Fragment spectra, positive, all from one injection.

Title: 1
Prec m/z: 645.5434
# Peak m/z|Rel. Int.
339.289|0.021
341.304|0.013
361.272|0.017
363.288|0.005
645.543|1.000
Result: Ion formula probably C39H74NaO5+. tR 12.8 min. Collision energy 25.

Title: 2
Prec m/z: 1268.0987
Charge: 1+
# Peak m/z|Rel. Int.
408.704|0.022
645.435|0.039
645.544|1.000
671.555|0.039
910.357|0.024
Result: The ion is C78H148NaO10+. This ion alone may not settle the call. Some main peaks are unassigned, so the spectrum may be mixed. tR 12.8 min. Collision energy 25.

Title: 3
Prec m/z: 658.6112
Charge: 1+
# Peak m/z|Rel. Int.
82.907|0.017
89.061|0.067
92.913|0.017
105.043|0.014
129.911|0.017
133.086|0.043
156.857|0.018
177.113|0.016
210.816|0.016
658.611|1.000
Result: A weak lead: Cer 41:1;O2, C41H81NO3, [M+Na]+. tR 12.8 min. Collision energy 25.

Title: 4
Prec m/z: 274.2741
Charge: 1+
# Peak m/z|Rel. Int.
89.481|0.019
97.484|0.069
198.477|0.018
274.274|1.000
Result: The ion is C16H36NO2+. This scan alone may not settle the call. tR 12.8 min. Collision energy 25.

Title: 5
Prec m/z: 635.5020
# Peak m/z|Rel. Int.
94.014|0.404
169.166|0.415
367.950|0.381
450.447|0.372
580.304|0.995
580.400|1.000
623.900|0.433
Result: The ion is C37H72KO5+. This ion alone may not settle the call. Some main peaks are unassigned, so the spectrum may be mixed. tR 12.8 min. Collision energy 25.

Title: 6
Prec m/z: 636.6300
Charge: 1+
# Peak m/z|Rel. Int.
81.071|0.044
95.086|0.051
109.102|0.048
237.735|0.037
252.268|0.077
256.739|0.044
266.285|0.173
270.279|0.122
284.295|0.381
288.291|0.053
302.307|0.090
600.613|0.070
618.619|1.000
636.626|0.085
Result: The ion is C41H82NO3+. tR 12.8 min. Collision energy 25.

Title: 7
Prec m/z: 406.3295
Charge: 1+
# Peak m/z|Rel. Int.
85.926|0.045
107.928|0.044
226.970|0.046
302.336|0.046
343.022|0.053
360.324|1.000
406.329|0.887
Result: Ion formula probably C23H45NNaO3+. This scan alone may not settle the call. tR 12.9 min. Collision energy 25.

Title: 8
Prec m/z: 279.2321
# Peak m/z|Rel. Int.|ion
80.949|1.000|
81.071|0.116|C6H9+ loss of C12H22O2
95.086|0.247|C7H11+ loss of C11H20O2
97.065|0.132|C6H9O+ loss of C12H22O
107.086|0.202|C8H11+ loss of C10H20O2
109.102|0.140|C8H13+ loss of C10H18O2
121.102|0.140|C9H13+ loss of C9H18O2
133.102|0.133|C10H13+ loss of C8H18O2
149.024|0.383|
149.096|0.116|C10H13O+ loss of C8H18O
233.125|0.115|
243.212|0.226|C18H27+ loss of 2 H2O
261.222|0.256|C18H29O+ loss of H2O
279.232|0.767|precursor
Result: The ion is C18H31O2+. tR 12.9 min. Collision energy 25.

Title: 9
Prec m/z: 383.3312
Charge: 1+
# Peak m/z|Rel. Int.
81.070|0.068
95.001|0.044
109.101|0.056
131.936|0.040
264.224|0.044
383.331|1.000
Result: Ion formula probably C27H43O+. tR 12.9 min. Collision energy 25.

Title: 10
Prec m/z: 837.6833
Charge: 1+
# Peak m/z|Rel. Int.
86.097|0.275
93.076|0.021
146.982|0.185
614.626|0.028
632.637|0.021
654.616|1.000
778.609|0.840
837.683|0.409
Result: The ion is C47H95N2NaO6P+. tR 12.9 min. Collision energy 25.

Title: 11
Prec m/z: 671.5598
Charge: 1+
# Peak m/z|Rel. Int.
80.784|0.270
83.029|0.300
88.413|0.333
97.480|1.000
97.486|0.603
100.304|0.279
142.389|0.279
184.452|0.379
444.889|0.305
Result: Ion formula probably C41H76NaO5+. This scan alone may not settle the call. tR 12.9 min. Collision energy 25.

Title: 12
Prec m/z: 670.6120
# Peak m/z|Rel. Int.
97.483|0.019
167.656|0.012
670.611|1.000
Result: The ion is C42H81NNaO3+. This ion alone may not settle the call. tR 12.9 min. Collision energy 25.

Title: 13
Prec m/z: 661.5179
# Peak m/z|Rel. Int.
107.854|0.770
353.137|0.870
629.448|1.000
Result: Ion formula probably C39H74KO5+. This ion alone may not settle the call. tR 12.9 min. Collision energy 25.

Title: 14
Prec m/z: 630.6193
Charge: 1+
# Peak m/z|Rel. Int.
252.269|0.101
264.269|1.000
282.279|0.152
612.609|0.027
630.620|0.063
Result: The ion is C42H80NO2+. tR 12.9 min. Collision energy 25.

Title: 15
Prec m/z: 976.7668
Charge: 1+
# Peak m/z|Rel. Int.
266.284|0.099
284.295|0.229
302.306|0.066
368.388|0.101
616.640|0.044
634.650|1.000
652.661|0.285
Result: The ion is C54H106NO13+. tR 12.9 min. Collision energy 25.

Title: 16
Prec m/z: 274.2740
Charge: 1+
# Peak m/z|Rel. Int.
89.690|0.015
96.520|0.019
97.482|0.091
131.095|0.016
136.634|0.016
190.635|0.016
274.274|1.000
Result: The ion is C16H36NO2+. This scan alone may not settle the call. tR 12.9 min. Collision energy 25.

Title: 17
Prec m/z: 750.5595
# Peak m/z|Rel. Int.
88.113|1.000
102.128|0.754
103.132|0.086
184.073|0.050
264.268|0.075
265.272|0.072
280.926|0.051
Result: Small ions: 102.128 C6H16N+, 88.113 C5H14N+. The spectrum may be mixed. tR 12.9 min. Collision energy 25.

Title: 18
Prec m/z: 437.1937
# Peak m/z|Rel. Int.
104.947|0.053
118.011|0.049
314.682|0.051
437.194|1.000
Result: Ion formula probably C24H30NaO6+. This ion alone may not settle the call. tR 12.9 min. Collision energy 25.

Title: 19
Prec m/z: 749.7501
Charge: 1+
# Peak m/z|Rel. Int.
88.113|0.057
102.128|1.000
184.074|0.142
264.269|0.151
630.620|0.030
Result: Small ions: 102.128 C6H16N+, 88.113 C5H14N+. Tentative formulas, best first: C48H97N2O3+, score 0.42. tR 13.0 min. Collision energy 25.

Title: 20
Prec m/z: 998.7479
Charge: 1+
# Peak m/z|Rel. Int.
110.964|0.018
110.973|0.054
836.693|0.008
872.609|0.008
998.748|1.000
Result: The ion is C54H105NNaO13+. This ion alone may not settle the call. tR 13.0 min. Collision energy 25.

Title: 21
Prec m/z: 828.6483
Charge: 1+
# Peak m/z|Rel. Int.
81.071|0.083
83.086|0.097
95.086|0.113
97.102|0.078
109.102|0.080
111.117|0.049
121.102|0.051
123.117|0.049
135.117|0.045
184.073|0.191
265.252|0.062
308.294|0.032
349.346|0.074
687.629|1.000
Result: The ion is C47H91NO8P+. tR 13.0 min. Collision energy 25.

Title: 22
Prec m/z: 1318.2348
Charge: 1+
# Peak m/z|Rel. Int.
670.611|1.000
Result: The ion is C84H162N2NaO6+. This ion alone may not settle the call. Some main peaks are unassigned, so the spectrum may be mixed. tR 13.0 min. Collision energy 25.

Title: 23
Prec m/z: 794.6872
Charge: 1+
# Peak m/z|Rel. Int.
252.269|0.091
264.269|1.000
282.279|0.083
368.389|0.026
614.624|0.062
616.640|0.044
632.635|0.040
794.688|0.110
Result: The ion is C48H92NO7+. tR 13.0 min. Collision energy 25.

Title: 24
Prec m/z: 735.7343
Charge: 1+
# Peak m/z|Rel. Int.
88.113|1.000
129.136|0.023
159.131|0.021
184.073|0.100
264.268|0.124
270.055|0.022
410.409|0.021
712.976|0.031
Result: Small ions: 88.113 C5H14N+. Tentative formulas, best first: C47H95N2O3+, score 0.47. tR 13.0 min. Collision energy 25.

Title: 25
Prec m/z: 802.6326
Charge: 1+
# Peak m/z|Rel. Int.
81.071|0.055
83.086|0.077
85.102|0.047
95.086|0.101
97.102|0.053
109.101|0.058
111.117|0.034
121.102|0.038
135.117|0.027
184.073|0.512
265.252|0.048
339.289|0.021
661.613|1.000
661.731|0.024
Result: The ion is C45H89NO8P+. tR 13.0 min. Collision energy 25.

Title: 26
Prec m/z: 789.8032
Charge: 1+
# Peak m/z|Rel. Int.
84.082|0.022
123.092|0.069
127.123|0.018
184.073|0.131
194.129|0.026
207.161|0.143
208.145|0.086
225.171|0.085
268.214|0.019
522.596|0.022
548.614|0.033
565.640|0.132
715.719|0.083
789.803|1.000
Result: Small ions: 127.123 C7H15N2+, 123.092 C7H11N2+, 84.082 C5H10N+. Possible markers: 84.082 (lysine or pipecolate immonium). tR 13.0 min. Collision energy 25.

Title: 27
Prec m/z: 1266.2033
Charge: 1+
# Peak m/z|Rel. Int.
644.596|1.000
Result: Ion formula probably C80H158N2NaO6+. This ion alone may not settle the call. Some main peaks are unassigned, so the spectrum may be mixed. tR 13.0 min. Collision energy 25.

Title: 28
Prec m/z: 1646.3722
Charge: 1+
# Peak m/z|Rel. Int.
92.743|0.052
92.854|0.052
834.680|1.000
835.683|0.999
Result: The ion is C96H186N2NaO16+. This ion alone may not settle the call. Some main peaks are unassigned, so the spectrum may be mixed. tR 13.1 min. Collision energy 25.

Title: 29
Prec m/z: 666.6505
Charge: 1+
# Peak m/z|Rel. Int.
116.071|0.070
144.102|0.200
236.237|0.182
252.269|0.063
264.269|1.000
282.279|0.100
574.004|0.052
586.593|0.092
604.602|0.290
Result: Small ions: 144.102 C7H14NO2+, 116.071 C5H10NO2+. tR 13.1 min. Collision energy 25.

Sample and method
Species: Homo sapiens
Mass spectrometer: Thermo Q Exactive Orbitrap
Strain: RCC4
Method: positive ion mode
Extract: methanol-chloroform lipid extraction
Material: renal cancer cells
Medium: DMEM with 10% fetal bovine serum
Genotype: STBD1 knockdown (shSTBD1)
Project: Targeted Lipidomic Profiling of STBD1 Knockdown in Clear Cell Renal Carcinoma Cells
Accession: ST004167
